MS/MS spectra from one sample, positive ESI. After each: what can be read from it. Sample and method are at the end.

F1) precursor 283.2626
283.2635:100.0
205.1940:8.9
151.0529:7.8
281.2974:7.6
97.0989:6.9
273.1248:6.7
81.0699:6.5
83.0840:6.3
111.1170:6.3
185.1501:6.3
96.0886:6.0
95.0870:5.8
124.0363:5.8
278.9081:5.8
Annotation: C18H35O2+; most likely C18H34O2 as [M+H]+. No structure assigned. Observed at 7.4 min.

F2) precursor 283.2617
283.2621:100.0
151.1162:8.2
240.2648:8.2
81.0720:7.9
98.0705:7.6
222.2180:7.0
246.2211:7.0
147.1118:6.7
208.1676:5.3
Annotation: Composition C18H35O2+; not identified further. A better scan would help confirm this. Observed at 7.4 min.

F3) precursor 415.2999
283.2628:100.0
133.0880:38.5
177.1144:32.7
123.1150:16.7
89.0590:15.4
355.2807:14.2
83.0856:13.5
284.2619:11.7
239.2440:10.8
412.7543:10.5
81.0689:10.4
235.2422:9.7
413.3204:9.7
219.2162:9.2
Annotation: Low-mass fragments fit 89.0590 C4H9O2+, 83.0856 C6H11+, 81.0689 C6H9+. Often a marker: 89.0590 (polyethylene glycol unit); isomers are possible. Observed at 7.4 min.

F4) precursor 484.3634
202.1080:100.0 <C9H16NO4+>
203.1104:24.7
484.3598:16.3 <C27H50NO6+ (precursor)>
220.1198:7.6
133.0834:6.9
336.3277:6.7
481.3082:6.7
283.2651:4.3
142.0878:4.2
Annotation: Best ion formula, uncertain: C27H50NO6+. A better scan would help confirm this. Observed at 7.4 min.

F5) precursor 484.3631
202.1073:100.0 <C9H16NO4+>
484.3583:13.6 <C27H50NO6+ (precursor)>
220.1171:11.6 <C9H18NO5+>
203.1090:9.9
336.3240:7.7 <C22H42NO+>
309.2834:6.9
337.3253:4.0
Annotation: Best ion formula, uncertain: C27H50NO6+. A better scan would help confirm this. Observed at 7.5 min.

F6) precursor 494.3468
283.2622:100.0 <C18H35O2+>
255.2306:63.4 <C16H31O2+>
284.2709:50.4
309.2782:43.9 <C20H37O2+>
89.0594:38.2
310.2793:25.8
131.0704:20.6 <C6H11O3+>
133.0842:16.2
124.0821:13.4
177.1068:13.2
256.2310:11.3
149.1349:10.5
437.3296:10.3
222.1774:9.0
Annotation: Best ion formula, uncertain: C28H48NO6+. A better scan would help confirm this. Observed at 7.5 min.

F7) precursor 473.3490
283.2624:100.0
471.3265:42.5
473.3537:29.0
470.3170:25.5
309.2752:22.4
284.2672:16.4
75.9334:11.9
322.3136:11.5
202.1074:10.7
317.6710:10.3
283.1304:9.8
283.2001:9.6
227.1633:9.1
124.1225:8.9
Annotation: Best ion formula, uncertain: C26H49O7+. A better scan would help confirm this. Much of the strong signal is not assigned to this ion. Observed at 7.5 min.

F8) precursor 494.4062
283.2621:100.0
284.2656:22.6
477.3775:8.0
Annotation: Composition C26H56NO7+; not identified further. Much of the strong signal is not assigned to this ion. Observed at 7.6 min.

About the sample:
Species: Homo sapiens
Mass spectrometer: maXis
Study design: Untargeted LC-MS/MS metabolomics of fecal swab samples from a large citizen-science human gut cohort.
Material: feces
Extract: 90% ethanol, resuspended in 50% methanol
Data set: AmericanGut3K dataset
